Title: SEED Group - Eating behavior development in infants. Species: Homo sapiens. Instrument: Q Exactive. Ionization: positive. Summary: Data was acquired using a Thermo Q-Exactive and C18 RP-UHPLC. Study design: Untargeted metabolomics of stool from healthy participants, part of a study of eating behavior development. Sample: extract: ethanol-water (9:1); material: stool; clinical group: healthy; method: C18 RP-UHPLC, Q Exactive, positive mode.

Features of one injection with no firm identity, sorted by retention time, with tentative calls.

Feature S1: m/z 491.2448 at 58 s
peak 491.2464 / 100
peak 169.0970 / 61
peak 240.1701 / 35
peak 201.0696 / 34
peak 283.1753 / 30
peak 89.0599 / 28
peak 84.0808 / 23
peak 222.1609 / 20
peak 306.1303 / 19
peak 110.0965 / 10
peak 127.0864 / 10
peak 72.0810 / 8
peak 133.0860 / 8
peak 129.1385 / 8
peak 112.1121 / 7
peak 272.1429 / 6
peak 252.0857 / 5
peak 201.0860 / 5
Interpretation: Small ions: 129.1385 C7H17N2+, 112.1121 C7H14N+, 110.0965 C7H12N+, 89.0599 C4H9O2+, 84.0808 C5H10N+, 72.0810 C4H10N+.

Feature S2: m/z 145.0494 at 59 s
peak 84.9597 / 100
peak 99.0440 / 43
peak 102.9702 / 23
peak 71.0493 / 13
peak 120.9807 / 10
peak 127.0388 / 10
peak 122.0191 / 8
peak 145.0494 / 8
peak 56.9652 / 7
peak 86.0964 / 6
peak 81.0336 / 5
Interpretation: Ion formula probably C6H9O4+. Much of the strong signal is not assigned to this ion.

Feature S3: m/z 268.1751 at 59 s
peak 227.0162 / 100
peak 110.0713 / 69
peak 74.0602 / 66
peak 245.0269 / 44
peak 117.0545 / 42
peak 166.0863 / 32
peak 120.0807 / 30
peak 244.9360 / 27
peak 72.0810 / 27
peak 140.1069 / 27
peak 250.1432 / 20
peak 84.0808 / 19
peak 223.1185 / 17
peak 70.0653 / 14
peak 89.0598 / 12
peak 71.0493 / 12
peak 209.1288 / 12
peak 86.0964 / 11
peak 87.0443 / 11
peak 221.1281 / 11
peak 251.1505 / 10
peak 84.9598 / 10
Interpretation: Ion formula probably C11H26NO6+. The call may need more than this one scan.
Fragment ions: 71.0493: C4H7O+ loss of C7H19NO5; 87.0443: C4H7O2+ loss of C7H19NO4; 89.0598: C4H9O2+ loss of C7H17NO4; 117.0545: C5H9O3+ loss of C6H17NO3; 166.0863: C9H12NO2+ loss of C2H14O4; 223.1185: C9H19O6+ loss of C2H7N

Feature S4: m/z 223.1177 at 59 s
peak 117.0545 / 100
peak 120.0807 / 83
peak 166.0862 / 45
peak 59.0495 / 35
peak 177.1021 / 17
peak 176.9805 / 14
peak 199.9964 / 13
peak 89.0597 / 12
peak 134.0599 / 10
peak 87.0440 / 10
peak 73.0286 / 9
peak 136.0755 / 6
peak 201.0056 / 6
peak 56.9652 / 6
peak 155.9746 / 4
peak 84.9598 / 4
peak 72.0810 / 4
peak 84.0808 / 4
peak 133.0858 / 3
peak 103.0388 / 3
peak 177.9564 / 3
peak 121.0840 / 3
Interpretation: Small ions: 120.0807 C8H10N+, 117.0545 C5H9O3+, 89.0597 C4H9O2+, 87.0440 C4H7O2+, 73.0286 C3H5O2+, 59.0495 C3H7O+.

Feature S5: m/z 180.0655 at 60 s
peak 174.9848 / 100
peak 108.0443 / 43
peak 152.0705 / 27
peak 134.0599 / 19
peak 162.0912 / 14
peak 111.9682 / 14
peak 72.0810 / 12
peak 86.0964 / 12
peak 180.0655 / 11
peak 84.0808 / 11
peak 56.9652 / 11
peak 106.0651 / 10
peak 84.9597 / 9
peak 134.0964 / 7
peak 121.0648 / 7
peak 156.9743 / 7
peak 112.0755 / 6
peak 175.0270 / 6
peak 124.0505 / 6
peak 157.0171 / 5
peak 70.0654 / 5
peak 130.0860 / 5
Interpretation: Ion formula probably C9H10NO3+.

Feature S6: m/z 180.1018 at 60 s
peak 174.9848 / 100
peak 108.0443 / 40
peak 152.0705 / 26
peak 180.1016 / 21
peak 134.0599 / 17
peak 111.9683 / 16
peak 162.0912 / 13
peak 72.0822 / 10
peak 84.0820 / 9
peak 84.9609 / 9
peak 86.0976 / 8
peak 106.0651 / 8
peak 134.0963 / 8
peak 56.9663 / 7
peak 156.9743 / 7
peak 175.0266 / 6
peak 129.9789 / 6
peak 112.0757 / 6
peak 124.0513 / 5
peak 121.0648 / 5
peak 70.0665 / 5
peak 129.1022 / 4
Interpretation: Ion C10H14NO2+, likely [M+H]+ of C10H13NO2; structure open.

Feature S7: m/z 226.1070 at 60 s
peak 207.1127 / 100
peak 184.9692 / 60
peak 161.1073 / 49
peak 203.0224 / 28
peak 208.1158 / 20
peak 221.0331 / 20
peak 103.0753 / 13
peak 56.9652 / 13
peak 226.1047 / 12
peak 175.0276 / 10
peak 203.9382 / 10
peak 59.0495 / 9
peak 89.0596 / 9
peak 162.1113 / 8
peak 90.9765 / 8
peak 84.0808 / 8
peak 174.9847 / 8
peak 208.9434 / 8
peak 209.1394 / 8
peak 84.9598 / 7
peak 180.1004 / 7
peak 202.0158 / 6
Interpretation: Ion formula probably C11H16NO4+. Much of the strong signal is not assigned to this ion.

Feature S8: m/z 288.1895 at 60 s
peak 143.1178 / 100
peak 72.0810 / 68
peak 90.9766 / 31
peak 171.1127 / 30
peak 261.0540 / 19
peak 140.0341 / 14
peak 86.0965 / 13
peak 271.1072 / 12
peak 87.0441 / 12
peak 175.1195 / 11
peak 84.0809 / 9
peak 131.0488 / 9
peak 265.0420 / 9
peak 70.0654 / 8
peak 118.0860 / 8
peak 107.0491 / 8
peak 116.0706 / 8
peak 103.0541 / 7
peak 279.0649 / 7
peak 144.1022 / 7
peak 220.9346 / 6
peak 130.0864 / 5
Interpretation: Ion formula probably C13H26N3O4+. A better scan would help confirm this.
Fragment ions: 70.0654: C4H8N+; 72.0810: C4H10N+; 84.0809: C5H10N+; 86.0965: C5H12N+; 87.0441: C4H7O2+; 103.0541: C8H7+ loss of C5H19N3O4; 107.0491: C7H7O+ loss of C6H19N3O3; 116.0706: C5H10NO2+ loss of C8H16N2O2; 118.0860: C5H12NO2+ loss of C8H14N2O2; 130.0864: C6H12NO2+ loss of C7H14N2O2; 131.0488: C9H7O+ loss of C4H19N3O3; 140.0341: C6H6NO3+ loss of C7H20N2O; 143.1178: C7H15N2O+ loss of C6H11NO3; 144.1022: C7H14NO2+ loss of C6H12N2O2; 171.1127: C8H15N2O2+ loss of C5H11NO2
Possible structures for C13H25N3O4 [M+H]+ (probability): Gly-Val-Ile, CCC(C)C(NC(=O)C(NC(=O)CN)C(C)C)C(=O)O, p=0.11; Gly-Val-Leu, CC(C)CC(NC(=O)C(NC(=O)CN)C(C)C)C(=O)O, p=0.06; Gly-Ile-Val, CCC(C)C(NC(=O)CN)C(=O)NC(C(=O)O)C(C)C, p=0.05; none of these, p=0.78

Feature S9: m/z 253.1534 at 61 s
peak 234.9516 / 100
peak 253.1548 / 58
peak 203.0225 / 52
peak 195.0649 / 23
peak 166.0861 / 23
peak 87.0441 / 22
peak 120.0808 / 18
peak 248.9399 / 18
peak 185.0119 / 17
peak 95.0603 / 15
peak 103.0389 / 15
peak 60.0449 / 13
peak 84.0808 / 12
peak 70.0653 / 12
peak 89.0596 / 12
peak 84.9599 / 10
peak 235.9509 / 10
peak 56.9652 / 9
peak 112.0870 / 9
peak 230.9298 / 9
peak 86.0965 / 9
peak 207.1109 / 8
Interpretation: Ion formula probably C13H21N2O3+. A better scan would help confirm this.

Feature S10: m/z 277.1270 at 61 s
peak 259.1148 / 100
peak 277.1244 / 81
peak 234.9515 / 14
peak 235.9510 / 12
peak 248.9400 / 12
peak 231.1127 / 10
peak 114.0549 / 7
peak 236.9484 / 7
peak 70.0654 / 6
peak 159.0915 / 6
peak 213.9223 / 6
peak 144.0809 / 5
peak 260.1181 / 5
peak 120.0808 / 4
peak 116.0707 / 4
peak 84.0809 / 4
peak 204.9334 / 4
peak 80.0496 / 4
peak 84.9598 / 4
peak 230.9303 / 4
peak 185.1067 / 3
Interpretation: Small ions: 114.0549 C5H8NO2+, 70.0654 C4H8N+.

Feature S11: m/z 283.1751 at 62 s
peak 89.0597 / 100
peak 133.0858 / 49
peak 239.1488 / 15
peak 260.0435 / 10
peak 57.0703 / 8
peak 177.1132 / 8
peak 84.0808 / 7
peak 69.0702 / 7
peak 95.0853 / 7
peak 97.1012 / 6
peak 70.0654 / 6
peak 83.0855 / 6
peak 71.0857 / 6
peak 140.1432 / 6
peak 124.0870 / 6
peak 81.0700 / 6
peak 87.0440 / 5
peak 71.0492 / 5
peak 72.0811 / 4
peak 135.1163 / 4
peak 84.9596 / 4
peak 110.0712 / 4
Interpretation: Likely Hexaethylene glycol, OCCOCCOCCOCCOCCOCCO (C12H26O7, [M+H]+).
Fragment ions: 57.0703: C4H9+; 69.0702: C5H9+; 71.0492: C4H7O+; 71.0857: C5H11+; 81.0700: C6H9+; 83.0855: C6H11+; 87.0440: C4H7O2+ loss of C8H20O5; 89.0597: C4H9O2+ (piece *CCOCCO); 95.0853: C7H11+ loss of C5H16O7; 97.1012: C7H13+ loss of C5H14O7; 135.1163: C10H15+ loss of C2H12O7; 239.1488: C10H23O6+ loss of C2H4O
Possible structures for C12H26O7 [M+H]+ (probability): Hexaethylene glycol, OCCOCCOCCOCCOCCOCCO, p=0.78; none of these, p=0.22

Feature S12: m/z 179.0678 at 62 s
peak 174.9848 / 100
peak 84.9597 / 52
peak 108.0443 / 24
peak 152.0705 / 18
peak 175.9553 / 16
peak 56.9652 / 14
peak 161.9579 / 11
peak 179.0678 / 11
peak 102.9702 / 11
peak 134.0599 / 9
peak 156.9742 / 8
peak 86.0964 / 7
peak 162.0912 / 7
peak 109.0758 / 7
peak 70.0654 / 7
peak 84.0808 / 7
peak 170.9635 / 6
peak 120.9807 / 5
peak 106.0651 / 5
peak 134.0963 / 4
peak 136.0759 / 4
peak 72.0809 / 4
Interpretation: Composition C8H12NaO3+; not identified further. This ion alone may not settle the call. Much of the strong signal is not assigned to this ion.

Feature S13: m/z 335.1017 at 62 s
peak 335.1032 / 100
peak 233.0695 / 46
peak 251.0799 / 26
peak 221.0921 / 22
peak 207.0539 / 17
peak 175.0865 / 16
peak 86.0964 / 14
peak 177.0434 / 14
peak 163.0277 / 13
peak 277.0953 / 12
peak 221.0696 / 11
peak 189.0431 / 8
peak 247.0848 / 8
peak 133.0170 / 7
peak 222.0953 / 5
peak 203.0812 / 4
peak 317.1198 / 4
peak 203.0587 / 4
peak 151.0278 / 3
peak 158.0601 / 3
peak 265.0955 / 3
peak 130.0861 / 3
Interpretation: Probably not a sample metabolite as such: calcium adduct ion, CaC10H21N3O7+.

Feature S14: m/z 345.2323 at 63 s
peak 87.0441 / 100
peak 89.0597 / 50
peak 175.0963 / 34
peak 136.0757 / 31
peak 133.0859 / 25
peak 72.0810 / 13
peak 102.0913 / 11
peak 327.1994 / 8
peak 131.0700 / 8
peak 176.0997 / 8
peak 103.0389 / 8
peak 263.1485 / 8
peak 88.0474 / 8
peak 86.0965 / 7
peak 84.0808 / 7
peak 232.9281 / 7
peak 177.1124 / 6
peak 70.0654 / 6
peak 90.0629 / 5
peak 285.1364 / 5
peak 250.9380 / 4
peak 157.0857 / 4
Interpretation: Small ions: 136.0757 C8H10NO+, 103.0389 C4H7O3+, 89.0597 C4H9O2+, 87.0441 C4H7O2+, 86.0965 C5H12N+, 84.0808 C5H10N+, 72.0810 C4H10N+, 70.0654 C4H8N+.

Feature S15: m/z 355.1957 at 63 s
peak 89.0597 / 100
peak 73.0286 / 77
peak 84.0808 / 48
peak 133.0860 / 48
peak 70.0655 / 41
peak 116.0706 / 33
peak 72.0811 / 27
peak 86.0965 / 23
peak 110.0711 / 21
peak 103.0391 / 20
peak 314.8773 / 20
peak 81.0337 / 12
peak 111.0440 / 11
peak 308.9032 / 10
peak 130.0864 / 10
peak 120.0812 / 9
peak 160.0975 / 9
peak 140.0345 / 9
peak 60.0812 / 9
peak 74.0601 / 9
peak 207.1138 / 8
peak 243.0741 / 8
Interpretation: Small ions: 160.0975 C7H14NO3+, 140.0345 C6H6NO3+, 130.0864 C6H12NO2+, 120.0812 C8H10N+, 116.0706 C5H10NO2+, 111.0440 C6H7O2+, 110.0711 C5H8N3+, 103.0391 C4H7O3+, 89.0597 C4H9O2+, 86.0965 C5H12N+, 84.0808 C5H10N+, 81.0337 C5H5O+, 74.0601 C3H8NO+, 73.0286 C3H5O2+, 72.0811 C4H10N+, 70.0655 C4H8N+, 60.0812 C3H10N+.
